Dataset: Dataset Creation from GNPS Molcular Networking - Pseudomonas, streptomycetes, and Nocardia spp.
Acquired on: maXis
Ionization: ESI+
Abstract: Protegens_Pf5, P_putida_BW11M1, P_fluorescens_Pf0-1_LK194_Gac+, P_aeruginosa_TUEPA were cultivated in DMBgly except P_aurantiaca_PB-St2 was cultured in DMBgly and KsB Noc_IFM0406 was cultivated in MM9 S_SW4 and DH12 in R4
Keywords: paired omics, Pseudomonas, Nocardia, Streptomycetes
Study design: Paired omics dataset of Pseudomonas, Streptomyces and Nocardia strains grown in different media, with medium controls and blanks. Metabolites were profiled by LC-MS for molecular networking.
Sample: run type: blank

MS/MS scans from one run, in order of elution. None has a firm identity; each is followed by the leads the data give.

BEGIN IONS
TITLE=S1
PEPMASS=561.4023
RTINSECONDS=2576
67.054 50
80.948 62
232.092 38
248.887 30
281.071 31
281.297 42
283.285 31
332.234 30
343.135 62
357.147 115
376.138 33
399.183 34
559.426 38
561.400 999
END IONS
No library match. Formula: undetermined. Small ions: 67.054 C5H7+.

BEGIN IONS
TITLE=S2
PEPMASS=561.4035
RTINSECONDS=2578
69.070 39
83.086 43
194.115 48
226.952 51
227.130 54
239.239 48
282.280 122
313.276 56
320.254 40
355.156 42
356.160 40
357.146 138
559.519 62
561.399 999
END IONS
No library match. Formula: undetermined. Small ions: 83.086 C6H11+, 69.070 C5H9+.

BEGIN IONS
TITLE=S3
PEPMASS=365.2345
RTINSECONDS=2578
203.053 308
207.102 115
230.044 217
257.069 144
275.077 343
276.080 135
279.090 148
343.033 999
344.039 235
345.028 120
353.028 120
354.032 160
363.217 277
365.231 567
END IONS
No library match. Formula: undetermined.

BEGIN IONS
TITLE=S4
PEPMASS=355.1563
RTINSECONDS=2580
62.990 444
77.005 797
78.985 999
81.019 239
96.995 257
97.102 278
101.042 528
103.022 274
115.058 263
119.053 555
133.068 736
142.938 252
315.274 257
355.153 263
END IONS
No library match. Formula: undetermined. Small ions: 97.102 C7H13+.

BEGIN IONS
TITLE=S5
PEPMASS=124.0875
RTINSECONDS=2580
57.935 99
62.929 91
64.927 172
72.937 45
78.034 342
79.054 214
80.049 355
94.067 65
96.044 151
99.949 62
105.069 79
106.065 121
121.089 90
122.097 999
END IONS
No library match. Formula: undetermined. Small ions: 80.049 C5H6N+, 79.054 C6H7+, 78.034 C5H4N+.

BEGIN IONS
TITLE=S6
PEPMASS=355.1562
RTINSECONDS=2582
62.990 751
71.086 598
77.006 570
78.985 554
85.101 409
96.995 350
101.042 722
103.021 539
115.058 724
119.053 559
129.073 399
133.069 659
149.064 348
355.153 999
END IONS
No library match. Formula: undetermined. Small ions: 85.101 C6H13+, 71.086 C5H11+.

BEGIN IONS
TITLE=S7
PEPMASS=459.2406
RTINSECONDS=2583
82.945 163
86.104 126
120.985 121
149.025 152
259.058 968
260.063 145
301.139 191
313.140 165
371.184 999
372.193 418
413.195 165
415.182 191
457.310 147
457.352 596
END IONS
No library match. Formula: undetermined.

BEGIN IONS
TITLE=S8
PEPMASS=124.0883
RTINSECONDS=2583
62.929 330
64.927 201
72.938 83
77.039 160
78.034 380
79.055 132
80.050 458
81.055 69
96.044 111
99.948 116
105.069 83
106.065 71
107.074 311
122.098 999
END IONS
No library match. Formula: undetermined. Small ions: 80.050 C5H6N+, 79.055 C6H7+, 78.034 C5H4N+, 77.039 C6H5+.

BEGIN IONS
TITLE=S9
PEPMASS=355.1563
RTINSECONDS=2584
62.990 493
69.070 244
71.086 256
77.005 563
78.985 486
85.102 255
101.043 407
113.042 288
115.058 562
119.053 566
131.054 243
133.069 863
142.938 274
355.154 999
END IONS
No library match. Formula: undetermined. Small ions: 85.102 C6H13+, 71.086 C5H11+, 69.070 C5H9+.

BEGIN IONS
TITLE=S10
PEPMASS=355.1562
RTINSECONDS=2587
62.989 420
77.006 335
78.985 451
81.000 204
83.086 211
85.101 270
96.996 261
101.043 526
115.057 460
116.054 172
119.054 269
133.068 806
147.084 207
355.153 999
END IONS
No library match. Formula: undetermined. Small ions: 85.101 C6H13+, 83.086 C6H11+.

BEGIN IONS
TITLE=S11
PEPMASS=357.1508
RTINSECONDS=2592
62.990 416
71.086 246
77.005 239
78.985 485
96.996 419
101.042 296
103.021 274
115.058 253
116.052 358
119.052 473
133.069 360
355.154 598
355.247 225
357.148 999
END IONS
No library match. Formula: undetermined. Small ions: 71.086 C5H11+.

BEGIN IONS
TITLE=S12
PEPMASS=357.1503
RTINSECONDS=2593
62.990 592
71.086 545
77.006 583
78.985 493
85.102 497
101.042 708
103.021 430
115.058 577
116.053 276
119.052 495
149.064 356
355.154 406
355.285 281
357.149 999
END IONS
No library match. Formula: undetermined. Small ions: 85.102 C6H13+, 71.086 C5H11+.

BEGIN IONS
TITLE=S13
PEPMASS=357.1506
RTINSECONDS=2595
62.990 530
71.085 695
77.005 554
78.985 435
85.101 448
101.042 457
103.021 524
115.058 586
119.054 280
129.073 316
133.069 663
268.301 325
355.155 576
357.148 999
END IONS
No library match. Candidate ion formulas, none certain: C13H29N2O5S2+ (score 0.10, explains 81%). Small ions: 85.101 C6H13+, 71.085 C5H11+.

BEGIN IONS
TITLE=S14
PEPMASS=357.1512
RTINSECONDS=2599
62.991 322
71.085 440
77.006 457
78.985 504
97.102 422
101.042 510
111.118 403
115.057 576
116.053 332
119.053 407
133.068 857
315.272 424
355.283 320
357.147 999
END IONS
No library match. Formula: undetermined. Small ions: 111.118 C8H15+, 97.102 C7H13+, 71.085 C5H11+.

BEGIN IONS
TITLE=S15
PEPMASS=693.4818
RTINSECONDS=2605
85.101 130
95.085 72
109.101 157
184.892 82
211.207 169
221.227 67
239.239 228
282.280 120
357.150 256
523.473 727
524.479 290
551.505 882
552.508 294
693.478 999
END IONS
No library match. Formula: undetermined. Small ions: 109.101 C8H13+, 95.085 C7H11+, 85.101 C6H13+.
